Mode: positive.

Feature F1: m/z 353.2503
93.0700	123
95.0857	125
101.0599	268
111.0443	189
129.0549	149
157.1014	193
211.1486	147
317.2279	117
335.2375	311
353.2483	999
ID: Tentative composition C24H33O2+. Confidence 0.66. RT = 3.9 min.
Peak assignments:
  93.0700 C7H9+
  95.0857 C7H11+
  101.0599 C5H9O2+
  111.0443 C6H7O2+
  157.1014 C12H13+
  211.1486 C16H19+
  317.2279 C24H29+ (loss of 2 H2O)
  335.2375 C24H31O+ (loss of H2O)
  353.2483 C24H33O2+ (precursor)

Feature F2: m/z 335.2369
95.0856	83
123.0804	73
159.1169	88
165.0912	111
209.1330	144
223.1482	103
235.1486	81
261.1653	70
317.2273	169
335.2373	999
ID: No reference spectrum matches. Formula: undetermined. Precursor loses H2O to 317.2273. Small ions: 159.1169 C12H15+, 123.0804 C8H11O+, 95.0856 C7H11+. RT = 3.9 min

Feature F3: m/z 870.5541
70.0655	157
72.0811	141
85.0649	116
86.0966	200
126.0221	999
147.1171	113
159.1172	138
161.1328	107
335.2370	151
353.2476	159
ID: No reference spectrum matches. Formula: undetermined. Small ions: 161.1328 C12H17+, 159.1172 C12H15+, 147.1171 C11H15+, 86.0966 C5H12N+, 85.0649 C5H9O+, 72.0811 C4H10N+, 70.0655 C4H8N+. Possible markers: 86.0966 (leucine or isoleucine immonium), 70.0655 (proline immonium). RT = 3.9 min

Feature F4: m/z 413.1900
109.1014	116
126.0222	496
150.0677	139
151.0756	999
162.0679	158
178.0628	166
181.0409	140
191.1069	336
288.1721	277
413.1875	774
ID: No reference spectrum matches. Formula: undetermined. Small ions: 109.1014 C8H13+. RT = 3.9 min

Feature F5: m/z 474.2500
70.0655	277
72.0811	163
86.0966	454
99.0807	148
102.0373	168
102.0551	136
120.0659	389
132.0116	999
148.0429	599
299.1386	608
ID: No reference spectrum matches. Formula: undetermined. Small ions: 120.0659 C4H10NO3+, 102.0551 C4H8NO2+, 99.0807 C6H11O+, 86.0966 C5H12N+, 72.0811 C4H10N+, 70.0655 C4H8N+. Possible markers: 86.0966 (leucine or isoleucine immonium), 70.0655 (proline immonium). RT = 4.0 min

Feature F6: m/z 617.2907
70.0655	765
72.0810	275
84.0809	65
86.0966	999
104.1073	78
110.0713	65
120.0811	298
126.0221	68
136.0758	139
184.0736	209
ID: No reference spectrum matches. Formula: undetermined. Small ions: 136.0758 C8H10NO+, 120.0811 C8H10N+, 110.0713 C5H8N3+, 104.1073 C5H14NO+, 86.0966 C5H12N+, 84.0809 C5H10N+, 72.0810 C4H10N+, 70.0655 C4H8N+. Possible markers: 120.0811 (phenylalanine immonium), 70.0655 (proline immonium). RT = 4.0 min

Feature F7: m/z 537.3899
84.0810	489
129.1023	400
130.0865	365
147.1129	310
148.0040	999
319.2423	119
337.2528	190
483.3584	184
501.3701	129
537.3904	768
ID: Likely Lys-CA, CC(CCC(=O)NC(CCCCN)C(=O)O)C1CCC2C3C(O)CC4CC(O)CCC4(C)C3CC(O)C12C or a close isomer (C30H52N2O6, [M+H]+). Class: Steroids and steroid derivatives. Confidence 0.82. RT = 4.0 min.
Chance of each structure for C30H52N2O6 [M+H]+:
  0.31 Lys-CA, CC(CCC(=O)NC(CCCCN)C(=O)O)C1CCC2C3C(O)CC4CC(O)CCC4(C)C3CC(O)C12C
  0.69 other
Peak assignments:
  84.0810 C5H10N+
  129.1023 C6H13N2O+
  130.0865 C6H12NO2+
  147.1129 C6H15N2O2+
  483.3584 C30H47N2O3+ (loss of 3 H2O)
  501.3701 C30H49N2O4+ (loss of 2 H2O)
  537.3904 C30H53N2O6+ (precursor)

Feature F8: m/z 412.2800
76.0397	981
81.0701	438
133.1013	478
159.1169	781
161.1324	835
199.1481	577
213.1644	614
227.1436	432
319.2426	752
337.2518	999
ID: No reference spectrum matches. Formula: undetermined. Small ions: 161.1324 C12H17+, 159.1169 C12H15+, 133.1013 C10H13+, 81.0701 C6H9+, 76.0397 C2H6NO2+. RT = 4.0 min

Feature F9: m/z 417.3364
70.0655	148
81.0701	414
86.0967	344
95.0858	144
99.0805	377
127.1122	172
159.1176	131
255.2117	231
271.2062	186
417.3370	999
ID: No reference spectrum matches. Formula: undetermined. Small ions: 159.1176 C12H15+, 127.1122 C8H15O+, 99.0805 C6H11O+, 95.0858 C7H11+, 86.0967 C5H12N+, 81.0701 C6H9+, 70.0655 C4H8N+. Possible markers: 86.0967 (leucine or isoleucine immonium), 70.0655 (proline immonium). RT = 4.0 min

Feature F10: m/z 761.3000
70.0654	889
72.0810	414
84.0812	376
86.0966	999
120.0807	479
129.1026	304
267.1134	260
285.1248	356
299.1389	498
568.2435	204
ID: [M+H]+ of C39H44N4O12; a weak lead is C=CC1=C(C)C(=CC2=NC(Cc3[nH]c(C=C4NC(=O)C(C)=C4C=C)c(C)c3CCC(=O)OC3OC(C(=O)O)C(O)C(O)C3O)C(CCC(=O)O)=C2C)NC1=O or something close to it. Confidence 0.50. RT = 4.1 min.
Chance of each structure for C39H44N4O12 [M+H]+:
  0.24 C=CC1=C(C)C(=CC2=NC(Cc3[nH]c(C=C4NC(=O)C(C)=C4C=C)c(C)c3CCC(=O)OC3OC(C(=O)O)C(O)C(O)C3O)C(CCC(=O)O)=C2C)NC1=O
  0.21 Bilirubin glucuronide, C=CC1=C(C)C(=Cc2[nH]c(Cc3[nH]c(C=C4NC(=O)C(C)=C4C=C)c(C)c3CCC(=O)O)c(CCC(=O)OC3OC(C(=O)O)C(O)C(O)C3O)c2C)NC1=O
  0.04 C=CC1=C(C)C(=Cc2[nH]c(Cc3[nH]c(C=C4NC(=O)C(C)=C4C=C)c(C)c3CCC(=O)OC3C(O)C(O)OC(C(=O)O)C3O)c(CCC(=O)O)c2C)NC1=O
  0.04 C=CC1=C(C)C(=Cc2[nH]c(Cc3[nH]c(C=C4NC(=O)C(C)=C4C=C)c(C)c3CCC(=O)O)c(CCC(=O)OC3C(O)C(O)OC(C(=O)O)C3O)c2C)NC1=O
  0.47 other
Peak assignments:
  70.0654 C4H8N+
  72.0810 C4H10N+
  84.0812 C5H10N+
  86.0966 C5H12N+
  120.0807 C8H10N+
  129.1026 C6H13N2O+
  267.1134 C16H15N2O2+
  285.1248 C16H17N2O3+
  299.1389 C17H19N2O3+
  568.2435 C33H34N3O6+

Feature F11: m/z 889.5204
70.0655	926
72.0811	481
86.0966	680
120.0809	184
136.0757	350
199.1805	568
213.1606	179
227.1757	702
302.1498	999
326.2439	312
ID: [M+H]+ of C47H68N8O9; a weak lead is CC(C)CC(N)C(=O)NC(CC(C)C)C(=O)NC(C(=O)NC(C(=O)NC(Cc1ccc(O)cc1)C(=O)N1CCCC1C(=O)NC(Cc1c[nH]c2ccccc12)C(=O)O)C(C)C)C(C)C or something close to it. Confidence 0.63. RT = 4.1 min.
Chance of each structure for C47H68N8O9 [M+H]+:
  0.63 CC(C)CC(N)C(=O)NC(CC(C)C)C(=O)NC(C(=O)NC(C(=O)NC(Cc1ccc(O)cc1)C(=O)N1CCCC1C(=O)NC(Cc1c[nH]c2ccccc12)C(=O)O)C(C)C)C(C)C
  0.37 other
Peak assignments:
  70.0655 C4H8N+
  72.0811 C4H10N+
  86.0966 C5H12N+
  120.0809 C8H10N+
  136.0757 C8H10NO+
  199.1805 C11H23N2O+
  213.1606 C11H21N2O2+
  227.1757 C12H23N2O2+
  302.1498 C16H20N3O3+
  326.2439 C17H32N3O3+

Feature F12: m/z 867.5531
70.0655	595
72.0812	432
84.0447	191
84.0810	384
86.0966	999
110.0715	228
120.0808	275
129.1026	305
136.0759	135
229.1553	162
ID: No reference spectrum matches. Formula: undetermined. Small ions: 136.0759 C8H10NO+, 129.1026 C6H13N2O+, 120.0808 C8H10N+, 110.0715 C5H8N3+, 86.0966 C5H12N+, 84.0810 C5H10N+, 84.0447 C4H6NO+, 72.0812 C4H10N+, 70.0655 C4H8N+. Possible markers: 120.0808 (phenylalanine immonium), 110.0715 (histidine immonium), 86.0966 (leucine or isoleucine immonium). RT = 4.1 min

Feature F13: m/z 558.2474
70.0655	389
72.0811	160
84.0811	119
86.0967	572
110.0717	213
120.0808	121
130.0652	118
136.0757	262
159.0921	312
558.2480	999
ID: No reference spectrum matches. Formula: undetermined. Small ions: 159.0921 C10H11N2+, 136.0757 C8H10NO+, 130.0652 C9H8N+, 120.0808 C8H10N+, 110.0717 C5H8N3+, 86.0967 C5H12N+, 84.0811 C5H10N+, 72.0811 C4H10N+, 70.0655 C4H8N+. Possible markers: 159.0921 (tryptophan immonium), 136.0757 (tyrosine immonium), 130.0652 (indole methylene). RT = 4.1 min

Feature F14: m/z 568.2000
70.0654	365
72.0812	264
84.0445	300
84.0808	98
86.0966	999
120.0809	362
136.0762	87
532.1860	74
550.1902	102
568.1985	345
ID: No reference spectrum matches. Ranked ion formulas (unconfirmed): C21H34N3O15+ (86% of fragment height). Precursor loses H2O to 550.1902. Small ions: 136.0762 C8H10NO+, 120.0809 C8H10N+, 86.0966 C5H12N+, 84.0808 C5H10N+, 84.0445 C4H6NO+, 72.0812 C4H10N+, 70.0654 C4H8N+. Possible markers: 120.0809 (phenylalanine immonium), 86.0966 (leucine or isoleucine immonium), 84.0445 (glutamate or glutamine fragment). RT = 4.1 min

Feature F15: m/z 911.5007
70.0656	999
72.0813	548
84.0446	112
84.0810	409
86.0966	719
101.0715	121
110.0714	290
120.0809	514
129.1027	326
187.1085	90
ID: [M+Na]+ of C47H68N8O9; a weak lead is CC(C)CC(N)C(=O)NC(CC(C)C)C(=O)NC(C(=O)NC(C(=O)NC(Cc1ccc(O)cc1)C(=O)N1CCCC1C(=O)NC(Cc1c[nH]c2ccccc12)C(=O)O)C(C)C)C(C)C or something close to it. Another ion of the same compound would help confirm this. Confidence 0.56. RT = 4.1 min.
Peak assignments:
  70.0656 C4H8N+
  72.0813 C4H10N+
  84.0446 C4H6NO+
  84.0810 C5H10N+
  86.0966 C5H12N+
  101.0715 C4H9N2O+
  110.0714 C5H8N3+
  120.0809 C8H10N+
  129.1027 C6H13N2O+
  187.1085 C8H15N2O3+

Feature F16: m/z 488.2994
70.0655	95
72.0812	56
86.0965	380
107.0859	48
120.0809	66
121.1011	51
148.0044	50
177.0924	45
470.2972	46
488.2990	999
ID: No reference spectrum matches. Formula: undetermined. Small ions: 121.1011 C9H13+, 120.0809 C8H10N+, 107.0859 C8H11+, 86.0965 C5H12N+, 72.0812 C4H10N+, 70.0655 C4H8N+. Possible markers: 120.0809 (phenylalanine immonium), 86.0965 (leucine or isoleucine immonium), 70.0655 (proline immonium). RT = 4.1 min

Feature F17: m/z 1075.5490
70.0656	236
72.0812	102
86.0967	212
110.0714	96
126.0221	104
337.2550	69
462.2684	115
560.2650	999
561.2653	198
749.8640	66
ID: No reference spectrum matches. Formula: undetermined. Small ions: 110.0714 C5H8N3+, 86.0967 C5H12N+, 72.0812 C4H10N+, 70.0656 C4H8N+. Possible markers: 86.0967 (leucine or isoleucine immonium), 70.0656 (proline immonium). RT = 4.1 min

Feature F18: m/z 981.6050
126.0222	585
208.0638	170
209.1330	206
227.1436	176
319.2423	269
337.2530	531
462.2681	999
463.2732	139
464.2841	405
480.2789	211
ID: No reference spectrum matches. Formula: undetermined. RT = 4.1 min

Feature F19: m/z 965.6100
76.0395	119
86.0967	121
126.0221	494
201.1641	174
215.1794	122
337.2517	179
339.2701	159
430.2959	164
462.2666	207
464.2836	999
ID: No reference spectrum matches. Formula: undetermined. Small ions: 86.0967 C5H12N+, 76.0395 C2H6NO2+. RT = 4.1 min

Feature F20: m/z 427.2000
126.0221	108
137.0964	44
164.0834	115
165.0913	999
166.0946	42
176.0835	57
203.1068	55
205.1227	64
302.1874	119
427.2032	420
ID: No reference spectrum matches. Ranked ion formulas (unconfirmed): C20H32N2O6P+ (93% of fragment height). RT = 4.1 min

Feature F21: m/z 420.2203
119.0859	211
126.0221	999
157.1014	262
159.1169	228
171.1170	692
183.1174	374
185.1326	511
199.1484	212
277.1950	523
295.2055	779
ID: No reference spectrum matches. Ranked ion formulas (unconfirmed): C23H34NO4S+ (97% of fragment height). The first would be C23H33NO4S as [M+H]+. Under C23H34NO4S+: fragments: 295.2055 C21H27O+, 277.1950 C21H25+, 199.1484 C15H19+, 185.1326 C14H17+, 183.1174 C14H15+, 171.1170 C13H15+, 159.1169 C12H15+, 157.1014 C12H13+, 126.0221 C2H8NO3S+, 119.0859 C9H11+. RT = 4.2 min

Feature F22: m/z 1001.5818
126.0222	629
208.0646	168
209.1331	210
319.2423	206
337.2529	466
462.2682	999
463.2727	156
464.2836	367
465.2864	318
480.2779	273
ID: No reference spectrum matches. Formula: undetermined. RT = 4.2 min

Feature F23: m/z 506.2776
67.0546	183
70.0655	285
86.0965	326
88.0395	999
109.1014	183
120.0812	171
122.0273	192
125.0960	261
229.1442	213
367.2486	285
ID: Tentative composition C27H40NO8+. The call may need more than this one scan. Confidence 0.56. RT = 4.2 min.
Peak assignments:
  67.0546 C5H7+
  70.0655 C4H8N+
  86.0965 C5H12N+
  88.0395 C3H6NO2+
  109.1014 C8H13+
  120.0812 C8H10N+
  125.0960 C8H13O+
  229.1442 C12H21O4+
  367.2486 C21H35O5+

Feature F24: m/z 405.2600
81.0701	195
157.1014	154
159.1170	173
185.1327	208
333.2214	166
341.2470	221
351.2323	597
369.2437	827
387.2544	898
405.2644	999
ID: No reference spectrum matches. Formula: undetermined. Small ions: 159.1170 C12H15+, 157.1014 C12H13+, 81.0701 C6H9+. RT = 4.2 min

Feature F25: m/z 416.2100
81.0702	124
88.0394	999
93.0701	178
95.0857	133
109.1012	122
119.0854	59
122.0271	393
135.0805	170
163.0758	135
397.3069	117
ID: Likely formula C20H33NO6S ([M+H]+, ion C20H34NO6S+). Confidence 0.75. RT = 4.2 min.
Peak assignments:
  81.0702 C6H9+
  88.0394 C3H6NO2+
  93.0701 C7H9+
  95.0857 C7H11+
  109.1012 C8H13+
  119.0854 C9H11+
  122.0271 C3H8NO2S+
  135.0805 C9H11O+
  163.0758 C10H11O2+

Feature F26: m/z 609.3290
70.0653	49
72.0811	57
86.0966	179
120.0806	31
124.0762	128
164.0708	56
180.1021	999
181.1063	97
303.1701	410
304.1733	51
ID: Tentative composition C33H45N4O7+. Confidence 0.52. RT = 4.2 min.
Peak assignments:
  70.0653 C4H8N+
  72.0811 C4H10N+
  86.0966 C5H12N+
  124.0762 C7H10NO+
  164.0708 C9H10NO2+
  180.1021 C10H14NO2+
  303.1701 C17H23N2O3+

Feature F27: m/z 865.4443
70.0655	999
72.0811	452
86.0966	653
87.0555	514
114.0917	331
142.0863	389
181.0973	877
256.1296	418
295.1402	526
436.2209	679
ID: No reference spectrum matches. Formula: undetermined. Small ions: 142.0863 C7H12NO2+, 114.0917 C6H12NO+, 87.0555 C3H7N2O+, 86.0966 C5H12N+, 72.0811 C4H10N+, 70.0655 C4H8N+. Possible markers: 86.0966 (leucine or isoleucine immonium), 70.0655 (proline immonium). RT = 4.2 min

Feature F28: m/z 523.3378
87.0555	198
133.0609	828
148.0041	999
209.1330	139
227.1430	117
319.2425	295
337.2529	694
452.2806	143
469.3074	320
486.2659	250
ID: Likely Asn-CA, CC(CCC(=O)NC(CC(N)=O)C(=O)O)C1CCC2C3C(O)CC4CC(O)CCC4(C)C3CC(O)C12C or a close isomer (C28H46N2O7, [M+H]+). Class: Steroids and steroid derivatives. Confidence 0.85. RT = 4.2 min.
Chance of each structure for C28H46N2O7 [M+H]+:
  0.24 Asn-CA, CC(CCC(=O)NC(CC(N)=O)C(=O)O)C1CCC2C3C(O)CC4CC(O)CCC4(C)C3CC(O)C12C
  0.76 other
Peak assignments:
  87.0555 C3H7N2O+
  133.0609 C4H9N2O3+
  209.1330 C16H17+
  227.1430 C16H19O+
  452.2806 C28H38NO4+ (loss of H9NO3)
  469.3074 C28H41N2O4+ (loss of 3 H2O)

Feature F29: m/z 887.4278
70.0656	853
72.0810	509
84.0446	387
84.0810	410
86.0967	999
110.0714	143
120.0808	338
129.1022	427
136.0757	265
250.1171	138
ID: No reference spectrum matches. Formula: undetermined. Small ions: 136.0757 C8H10NO+, 129.1022 C6H13N2O+, 120.0808 C8H10N+, 110.0714 C5H8N3+, 86.0967 C5H12N+, 84.0810 C5H10N+, 84.0446 C4H6NO+, 72.0810 C4H10N+, 70.0656 C4H8N+. Possible markers: 136.0757 (tyrosine immonium), 120.0808 (phenylalanine immonium), 86.0967 (leucine or isoleucine immonium). RT = 4.2 min

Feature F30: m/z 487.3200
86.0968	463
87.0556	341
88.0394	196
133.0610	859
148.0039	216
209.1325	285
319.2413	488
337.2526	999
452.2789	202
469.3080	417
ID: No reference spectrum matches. Formula: undetermined. Small ions: 88.0394 C3H6NO2+, 87.0556 C3H7N2O+, 86.0968 C5H12N+. Possible markers: 86.0968 (leucine or isoleucine immonium). RT = 4.2 min

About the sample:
Organism: Mus musculus
MS platform: Q Exactive
Study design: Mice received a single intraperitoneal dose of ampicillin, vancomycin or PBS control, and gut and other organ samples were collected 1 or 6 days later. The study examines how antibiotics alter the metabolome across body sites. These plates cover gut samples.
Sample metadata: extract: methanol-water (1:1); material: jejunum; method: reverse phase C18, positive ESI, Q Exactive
Dataset: ABX 3D Mouse Plates 1-16
